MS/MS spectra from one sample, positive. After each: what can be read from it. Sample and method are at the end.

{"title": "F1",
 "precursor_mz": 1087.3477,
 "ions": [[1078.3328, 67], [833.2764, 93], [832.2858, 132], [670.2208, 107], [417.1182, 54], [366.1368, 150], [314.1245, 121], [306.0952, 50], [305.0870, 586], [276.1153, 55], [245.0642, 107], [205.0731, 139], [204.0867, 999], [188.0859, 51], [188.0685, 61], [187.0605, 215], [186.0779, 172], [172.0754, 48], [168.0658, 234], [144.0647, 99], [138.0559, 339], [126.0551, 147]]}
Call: By mass alone: 168.0658 C8H10NO3+, 144.0647 C6H10NO3+, 126.0551 C6H8NO2+. Formula: undetermined. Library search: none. It comes off at 2.7 min.

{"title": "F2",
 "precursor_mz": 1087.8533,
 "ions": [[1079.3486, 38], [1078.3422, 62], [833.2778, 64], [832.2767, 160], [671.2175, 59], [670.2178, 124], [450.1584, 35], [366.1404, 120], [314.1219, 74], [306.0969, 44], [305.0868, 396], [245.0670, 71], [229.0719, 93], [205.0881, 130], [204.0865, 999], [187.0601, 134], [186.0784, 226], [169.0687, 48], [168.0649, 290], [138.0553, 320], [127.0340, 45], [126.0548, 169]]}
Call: By mass alone: 138.0553 C7H8NO2+, 126.0548 C6H8NO2+. Formula: undetermined. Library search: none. It comes off at 2.7 min.

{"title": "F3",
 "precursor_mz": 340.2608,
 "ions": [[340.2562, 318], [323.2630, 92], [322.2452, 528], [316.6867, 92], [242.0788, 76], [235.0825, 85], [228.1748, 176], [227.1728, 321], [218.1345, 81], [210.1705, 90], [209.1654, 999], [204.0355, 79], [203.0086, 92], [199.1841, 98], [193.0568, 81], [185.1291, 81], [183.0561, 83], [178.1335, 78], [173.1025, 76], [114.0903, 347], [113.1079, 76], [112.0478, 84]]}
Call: Formula: undetermined. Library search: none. It comes off at 2.8 min.

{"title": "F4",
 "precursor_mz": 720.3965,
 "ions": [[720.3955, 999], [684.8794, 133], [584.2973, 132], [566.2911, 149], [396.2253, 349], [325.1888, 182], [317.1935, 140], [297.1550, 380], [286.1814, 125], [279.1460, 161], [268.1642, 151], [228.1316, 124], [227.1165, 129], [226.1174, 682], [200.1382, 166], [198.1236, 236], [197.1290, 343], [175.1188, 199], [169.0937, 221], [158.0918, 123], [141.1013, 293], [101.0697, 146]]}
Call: By mass alone: 158.0918 C6H12N3O2+. Formula: undetermined. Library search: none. It comes off at 3.2 min.

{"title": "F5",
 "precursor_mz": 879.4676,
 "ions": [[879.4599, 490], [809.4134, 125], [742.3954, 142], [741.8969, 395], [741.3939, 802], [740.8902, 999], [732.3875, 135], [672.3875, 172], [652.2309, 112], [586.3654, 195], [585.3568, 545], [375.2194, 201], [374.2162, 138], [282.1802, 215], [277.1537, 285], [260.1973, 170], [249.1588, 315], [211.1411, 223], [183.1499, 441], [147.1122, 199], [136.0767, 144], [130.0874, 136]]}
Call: By mass alone: 147.1122 C6H15N2O2+. Formula: undetermined. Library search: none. It comes off at 3.4 min.

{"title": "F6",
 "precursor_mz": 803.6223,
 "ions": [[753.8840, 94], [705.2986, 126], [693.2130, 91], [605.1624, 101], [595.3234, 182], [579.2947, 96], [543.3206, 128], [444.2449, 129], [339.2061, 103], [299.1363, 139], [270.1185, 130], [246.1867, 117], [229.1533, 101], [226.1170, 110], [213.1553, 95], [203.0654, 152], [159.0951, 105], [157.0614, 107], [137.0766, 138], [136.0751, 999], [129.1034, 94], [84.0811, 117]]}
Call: By mass alone: 84.0811 C5H10N+. Formula: undetermined. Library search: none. It comes off at 3.6 min.

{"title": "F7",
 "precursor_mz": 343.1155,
 "ions": [[343.1150, 999, "C17H20NaO6+ (precursor)"], [341.1557, 36], [337.0013, 39], [300.0417, 44], [284.0276, 50], [261.1100, 46, "C13H18NaO4+ (C4H2O2 lost)"], [259.0914, 41], [255.0637, 45, "C15H11O4+ (C2H9NaO2 lost)"], [255.0111, 44], [238.0790, 43], [233.1527, 44], [232.0738, 38], [229.0458, 438, "C11H10NaO4+"], [216.1215, 37], [209.0675, 70], [195.0700, 40], [179.1051, 56], [157.1005, 40, "C12H13+"], [149.0972, 39], [131.0039, 47], [108.0068, 64], [81.0711, 44]]}
Call: [M+Na]+ of C17H20O6; best candidate, uncertain: mycophenolic acid, COc1c(C)c2c(c(O)c1CC=C(C)CCC(=O)O)C(=O)OC2. (p = 0.58). It comes off at 4.9 min.
Possible structures for C17H20O6 [M+Na]+ (probability): 0.58 mycophenolic acid, COc1c(C)c2c(c(O)c1CC=C(C)CCC(=O)O)C(=O)OC2; 0.42 not listed

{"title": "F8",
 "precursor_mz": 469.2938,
 "ions": [[423.2864, 72], [405.2820, 42], [377.2872, 70], [205.1607, 77], [201.1597, 41], [198.1200, 173], [197.1178, 999, "C11H17O3+"], [196.1122, 211], [195.1044, 40], [191.1440, 53], [189.1616, 37], [183.1021, 194, "C10H15O3+"], [182.0967, 37], [179.1402, 46], [173.1307, 51], [171.1181, 44], [163.1125, 38], [137.0943, 39], [123.0793, 177, "C8H11O+"], [111.0789, 97], [109.1003, 53, "C8H13+"], [105.0674, 37]]}
Call: Ion formula C29H41O5+; adduct and structure open. This scan alone may not settle the call. (p = 0.97). It comes off at 5.5 min.

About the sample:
Sample origin: Mus musculus
Mass spectrometer: impact
Extract: methanol-water (1:1)
Material: caecum tissue
Health: healthy
Method: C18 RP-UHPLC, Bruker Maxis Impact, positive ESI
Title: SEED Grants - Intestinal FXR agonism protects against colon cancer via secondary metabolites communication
Tags: SEED Grants, Mouse, GNPS, Metabolomics
